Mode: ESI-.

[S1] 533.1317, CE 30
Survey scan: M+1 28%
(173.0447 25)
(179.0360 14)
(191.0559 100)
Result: Ion C25H25O13-, likely [M-H]- of C25H26O13; structure open. Confidence 0.99. Elutes at 1.9 min.
Annotated peaks: m/z 173.0447 C7H9O5- | m/z 191.0559 C7H11O6-

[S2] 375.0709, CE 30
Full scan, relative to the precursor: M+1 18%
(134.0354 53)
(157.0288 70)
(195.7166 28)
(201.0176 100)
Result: Likely Chlorogenic Acid, O=C(C=Cc1ccc(O)c(O)c1)OC1CC(O)(C(=O)O)CC(O)C1O or a close isomer (C16H18O9, [M+Na-2H]-). This ion alone may not settle the call. Confidence 0.78. Elutes at 1.8 min.
Annotated peaks: m/z 201.0176 C9H6NaO4-

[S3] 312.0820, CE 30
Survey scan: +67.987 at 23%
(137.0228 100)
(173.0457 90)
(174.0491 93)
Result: Tentative composition C14H15O8-. What was isolated is the M+1 isotope of that ion. Elutes at 2.0 min.

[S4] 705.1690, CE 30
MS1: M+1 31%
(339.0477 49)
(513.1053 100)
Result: Tentative composition C32H33O18-. This ion alone may not settle the call. Confidence 0.69. Elutes at 2.0 min.
Annotated peaks: m/z 513.1053 C25H21O12-

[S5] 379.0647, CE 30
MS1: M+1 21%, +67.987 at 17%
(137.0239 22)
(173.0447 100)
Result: Ion C15H16NaO10-, likely [M-H+HCOONa]- of C14H16O8; structure open. This ion alone may not settle the call. Confidence 0.79. Elutes at 2.0 min.
Annotated peaks: m/z 137.0239 C7H5O3- | m/z 173.0447 C7H9O5-

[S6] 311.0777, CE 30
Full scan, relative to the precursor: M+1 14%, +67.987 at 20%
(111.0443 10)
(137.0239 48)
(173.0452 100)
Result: The ion is C14H15O8-. Confidence 1.00. Elutes at 2.0 min.
Annotated peaks: m/z 111.0443 C6H7O2- | m/z 137.0239 C7H5O3- | m/z 173.0452 C7H9O5-

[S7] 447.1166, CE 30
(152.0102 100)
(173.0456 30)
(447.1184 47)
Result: Tentative composition C18H23O13-. This scan alone may not settle the call. Elutes at 1.8 min.

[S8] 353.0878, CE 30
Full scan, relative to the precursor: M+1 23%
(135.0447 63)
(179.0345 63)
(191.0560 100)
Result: [M-H]- of C16H18O9, probably Chlorogenic Acid, O=C(C=Cc1ccc(O)c(O)c1)OC1CC(O)(C(=O)O)CC(O)C1O. Confidence 0.86. Elutes at 1.9 min.
Annotated peaks: m/z 135.0447 C8H7O2- (piece *C=Cc1ccc(O)c(O)c1) | m/z 179.0345 C9H7O4- caffeate | m/z 191.0560 C7H11O6- quinate
Candidates for C16H18O9 [M-H]-, with the chance of each: 0.86 Chlorogenic Acid, O=C(C=Cc1ccc(O)c(O)c1)OC1CC(O)(C(=O)O)CC(O)C1O | 0.04 Cryptochlorogenic acid, O=C(C=Cc1ccc(O)c(O)c1)OC1C(O)CC(O)(C(=O)O)CC1O | 0.10 none of these

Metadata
Organism or sample type: Ipomoea batatas
Mass spectrometer: Shimadzu LCMS-9030
Strain: Blesbok
Method: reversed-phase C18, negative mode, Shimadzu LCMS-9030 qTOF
Material: leaves
Extract: 80% methanol
Run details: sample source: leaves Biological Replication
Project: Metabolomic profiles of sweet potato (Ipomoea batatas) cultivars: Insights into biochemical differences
